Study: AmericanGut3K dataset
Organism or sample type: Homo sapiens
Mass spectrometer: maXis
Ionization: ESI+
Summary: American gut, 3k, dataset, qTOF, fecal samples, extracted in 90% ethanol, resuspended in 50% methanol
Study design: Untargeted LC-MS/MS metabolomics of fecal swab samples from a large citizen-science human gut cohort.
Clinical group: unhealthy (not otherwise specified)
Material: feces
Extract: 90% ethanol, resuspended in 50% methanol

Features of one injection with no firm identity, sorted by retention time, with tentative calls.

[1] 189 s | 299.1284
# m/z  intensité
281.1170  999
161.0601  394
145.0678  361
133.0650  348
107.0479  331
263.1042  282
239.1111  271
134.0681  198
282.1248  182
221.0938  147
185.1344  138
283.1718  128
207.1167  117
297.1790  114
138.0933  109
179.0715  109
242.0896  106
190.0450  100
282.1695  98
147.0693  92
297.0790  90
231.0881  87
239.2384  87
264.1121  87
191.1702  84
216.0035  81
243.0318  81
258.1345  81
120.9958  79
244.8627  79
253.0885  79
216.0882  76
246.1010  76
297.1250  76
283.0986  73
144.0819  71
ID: [M+H]+ of C18H18O4; a weak lead is Enterolactone, O=C1OCC(Cc2cccc(O)c2)C1Cc1cccc(O)c1 or something close to it.

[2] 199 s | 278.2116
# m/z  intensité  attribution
278.2123  999  precursor
260.2004  517  C17H26NO+
121.0661  139
261.2064  81
215.1427  79  C15H19O+
147.0830  78
173.0723  20
265.1473  20
276.1599  20
132.1020  19
135.0791  18
151.0203  17
216.1454  17
188.9683  16
261.1061  16
115.0532  16
ID: Tentatively Venlafaxine, COc1ccc(C(CN(C)C)C2(O)CCCCC2)cc1 (C17H27NO2, [M+H]+). This scan alone may not settle the call.
Structure candidates for C17H27NO2 [M+H]+, most likely first: Venlafaxine, COc1ccc(C(CN(C)C)C2(O)CCCCC2)cc1: 54%; COc1cccc(C2(O)CCCCC2CCN(C)C)c1: 6%; something else: 40%

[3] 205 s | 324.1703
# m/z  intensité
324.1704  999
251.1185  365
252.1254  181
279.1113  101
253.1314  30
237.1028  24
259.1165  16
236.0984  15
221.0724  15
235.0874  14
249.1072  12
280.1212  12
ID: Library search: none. Formula candidates: C19H22N3O2+ (score 0.66, explains 46%). The first would be C19H21N3O2 as [M+H]+. If C19H22N3O2+: main product ions: 251.1185 C16H15N2O+, 237.1028 C15H13N2O+.

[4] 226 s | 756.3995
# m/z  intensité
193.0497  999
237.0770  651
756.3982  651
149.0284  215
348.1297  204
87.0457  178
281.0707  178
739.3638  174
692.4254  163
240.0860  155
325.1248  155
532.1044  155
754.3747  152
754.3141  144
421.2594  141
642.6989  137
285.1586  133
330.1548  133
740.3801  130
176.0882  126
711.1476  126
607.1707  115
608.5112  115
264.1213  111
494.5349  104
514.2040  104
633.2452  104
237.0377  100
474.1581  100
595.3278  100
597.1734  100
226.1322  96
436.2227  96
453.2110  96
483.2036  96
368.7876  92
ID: Best ion formula, uncertain: C34H62NO17+. This scan alone may not settle the call.

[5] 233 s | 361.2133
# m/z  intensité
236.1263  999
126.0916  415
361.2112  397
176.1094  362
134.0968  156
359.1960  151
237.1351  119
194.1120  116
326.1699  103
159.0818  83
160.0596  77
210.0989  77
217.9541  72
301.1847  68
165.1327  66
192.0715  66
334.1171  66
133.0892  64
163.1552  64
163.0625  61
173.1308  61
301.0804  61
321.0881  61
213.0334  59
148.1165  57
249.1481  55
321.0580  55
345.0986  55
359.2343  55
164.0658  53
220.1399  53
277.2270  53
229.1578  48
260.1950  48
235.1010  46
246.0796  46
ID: Best ion formula, uncertain: C20H29N2O4+. This scan alone may not settle the call.

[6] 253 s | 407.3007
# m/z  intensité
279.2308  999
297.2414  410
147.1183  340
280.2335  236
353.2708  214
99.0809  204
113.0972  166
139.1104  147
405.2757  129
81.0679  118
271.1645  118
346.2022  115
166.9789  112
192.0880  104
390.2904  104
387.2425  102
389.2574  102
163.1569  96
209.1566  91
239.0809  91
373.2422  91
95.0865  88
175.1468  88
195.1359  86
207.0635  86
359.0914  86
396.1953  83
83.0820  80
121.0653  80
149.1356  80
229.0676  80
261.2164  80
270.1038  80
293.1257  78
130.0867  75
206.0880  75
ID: Best ion formula, uncertain: C21H43O7+.

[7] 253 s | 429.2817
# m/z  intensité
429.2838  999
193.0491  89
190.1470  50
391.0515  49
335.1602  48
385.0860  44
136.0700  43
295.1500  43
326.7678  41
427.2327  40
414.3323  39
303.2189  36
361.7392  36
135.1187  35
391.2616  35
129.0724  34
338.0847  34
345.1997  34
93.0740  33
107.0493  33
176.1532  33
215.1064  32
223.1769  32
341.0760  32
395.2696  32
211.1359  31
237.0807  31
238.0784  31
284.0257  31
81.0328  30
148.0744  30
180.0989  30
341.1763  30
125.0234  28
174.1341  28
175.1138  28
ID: Best ion formula, uncertain: C21H42NaO7+. This ion alone may not settle the call.

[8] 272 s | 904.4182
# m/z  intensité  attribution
385.0914  999  C20H17O8+
904.4133  878  precursor
429.1199  230  C22H21O9+
386.0884  184  C19H16NO8+
193.0463  165
133.0859  157  C6H13O3+
341.0735  154  C14H15NO9+•
359.0726  149
131.0715  138
219.0675  132  C15H9NO+•
389.0525  119  C21H11NO7+•
811.1052  119
430.1215  116  C29H18O4+•
617.2297  116  C24H41O18+
507.2756  111
761.2889  105  C34H49O19+
191.0741  103  C14H9N+•
387.0572  103  C15H15O12+
330.7160  100
842.7916  100
81.0690  89  C6H9+
901.4260  89
267.0347  86  C8H11O10+
838.3743  86
428.1917  84  C20H30NO9+
438.2603  84
830.9118  84
227.1416  81
303.1829  81
339.1205  81
503.2709  81  C21H43O13+
574.6804  81
585.3096  81
818.7512  78
293.1147  76
593.2929  76
ID: Best ion formula, uncertain: C42H66NO20+.

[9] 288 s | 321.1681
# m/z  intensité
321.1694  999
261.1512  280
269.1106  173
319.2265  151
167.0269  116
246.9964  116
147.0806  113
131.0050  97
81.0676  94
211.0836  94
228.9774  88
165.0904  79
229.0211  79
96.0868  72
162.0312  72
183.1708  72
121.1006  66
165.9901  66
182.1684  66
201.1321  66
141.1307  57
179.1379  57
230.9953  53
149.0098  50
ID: Best ion formula, uncertain: C16H26NaO5+. This scan alone may not settle the call.

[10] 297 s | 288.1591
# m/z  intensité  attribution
288.1589  999  precursor
131.0501  272  C9H7O+
201.0544  184  C12H9O3+
286.1482  154
115.0538  145  C9H7+
86.0967  128  C5H12N+
143.0491  115  C10H7O+
171.0427  98
135.0432  93  C8H7O2+
112.0819  91
161.0588  71
136.0474  61
162.0659  57
116.0549  30
125.0678  26
177.1664  26
202.0610  22
264.7951  21
286.0909  21
179.1438  20  C12H19O+
266.1678  20
142.1321  19
143.0054  19
151.0952  19
161.0352  19
109.1017  18  C8H13+
157.0994  18
268.1931  18
118.0840  15
202.0461  15
203.0613  15
173.0626  15
252.2314  15
131.1175  14
153.1217  13
ID: Likely formula C17H21NO3 ([M+H]+, ion C17H22NO3+). This scan alone may not settle the call.
Structure candidates for C17H21NO3 [M+H]+, most likely first: Piperanine, O=C(C=CCCc1ccc2c(c1)OCO2)N1CCCCC1: 29%; 5-(1,3-benzodioxol-5-yl)-1-piperidin-1-ylpent-3-en-1-one, O=C(CC=CCc1ccc2c(c1)OCO2)N1CCCCC1: 8%; something else: 63%

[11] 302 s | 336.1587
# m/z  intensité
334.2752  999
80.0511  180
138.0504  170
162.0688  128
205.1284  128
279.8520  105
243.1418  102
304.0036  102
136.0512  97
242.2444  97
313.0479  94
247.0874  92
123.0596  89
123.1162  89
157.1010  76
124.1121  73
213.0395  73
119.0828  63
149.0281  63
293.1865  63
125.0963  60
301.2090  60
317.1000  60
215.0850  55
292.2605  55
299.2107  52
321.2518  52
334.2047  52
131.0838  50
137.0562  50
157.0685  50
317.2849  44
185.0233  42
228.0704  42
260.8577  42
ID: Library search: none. Formula: undetermined. Small ions: 157.1010 C12H13+, 125.0963 C8H13O+, 124.1121 C8H14N+.

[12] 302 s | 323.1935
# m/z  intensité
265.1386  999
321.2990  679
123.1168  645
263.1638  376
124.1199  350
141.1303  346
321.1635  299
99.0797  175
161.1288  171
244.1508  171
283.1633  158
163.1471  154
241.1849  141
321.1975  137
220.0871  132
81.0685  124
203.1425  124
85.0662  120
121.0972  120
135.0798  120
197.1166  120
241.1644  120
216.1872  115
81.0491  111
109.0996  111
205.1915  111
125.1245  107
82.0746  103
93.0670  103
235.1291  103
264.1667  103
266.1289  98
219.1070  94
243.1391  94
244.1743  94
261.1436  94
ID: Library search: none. Formula: undetermined. Small ions: 161.1288 C7H17N2O2+, 123.1168 C9H15+, 121.0972 C4H13N2O2+.

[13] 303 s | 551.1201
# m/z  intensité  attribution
193.0496  999  C10H9O4+
149.0229  455  C8H5O3+
385.0947  437
491.2264  245
194.0541  194
229.1656  141
341.0647  101
549.3071  95
493.2349  87
83.0509  83
145.1020  76  C11H13+
411.2341  72
431.2033  72
120.0917  62
171.1163  62  C13H15+
129.0703  57  C10H9+
150.0277  57
294.8336  55
495.2452  55
149.0974  54
413.2826  54
515.2900  53
396.1923  51
535.1262  50
159.1190  48
173.1293  48
289.1830  46
494.2509  46
181.0642  44  C13H9O+
369.2046  44
291.1993  43
311.1658  43
360.1544  43
433.2148  43
472.2149  43
533.1166  43
ID: Best ion formula, uncertain: C28H23O12+. This scan alone may not settle the call.
Structure candidates for C28H22O12 [M+H]+, most likely first: O=C(O)c1ccc(C(=O)OCCOC(=O)c2ccc(C(=O)OCCOC(=O)c3ccc(C(=O)O)cc3)cc2)cc1: 19%; something else: 81%

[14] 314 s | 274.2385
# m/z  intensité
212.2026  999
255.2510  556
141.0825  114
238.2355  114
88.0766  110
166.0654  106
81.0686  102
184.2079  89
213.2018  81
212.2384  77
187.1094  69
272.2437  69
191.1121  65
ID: Best ion formula, uncertain: C15H32NO3+. This scan alone may not settle the call.

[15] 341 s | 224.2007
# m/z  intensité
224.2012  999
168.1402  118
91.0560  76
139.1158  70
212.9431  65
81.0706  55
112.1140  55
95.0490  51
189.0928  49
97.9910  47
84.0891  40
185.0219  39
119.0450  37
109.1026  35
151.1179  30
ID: Best ion formula, uncertain: C14H26NO+. This ion alone may not settle the call.

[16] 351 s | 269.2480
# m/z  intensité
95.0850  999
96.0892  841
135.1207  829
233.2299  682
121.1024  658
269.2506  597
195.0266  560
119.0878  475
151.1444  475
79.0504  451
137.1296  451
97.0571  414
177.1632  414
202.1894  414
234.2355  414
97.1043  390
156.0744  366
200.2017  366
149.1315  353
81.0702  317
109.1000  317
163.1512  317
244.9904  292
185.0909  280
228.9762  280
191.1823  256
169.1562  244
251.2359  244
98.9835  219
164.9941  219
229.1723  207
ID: Best ion formula, uncertain: C17H33O2+.
